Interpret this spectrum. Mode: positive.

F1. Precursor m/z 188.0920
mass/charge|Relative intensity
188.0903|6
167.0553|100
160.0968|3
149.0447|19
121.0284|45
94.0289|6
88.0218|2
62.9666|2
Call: Reads as siloxane background ion. Retention time: 2.7 min.

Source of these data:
Organism or sample type: Streptomyces sp.
Instrument: Q Exactive HF
Study: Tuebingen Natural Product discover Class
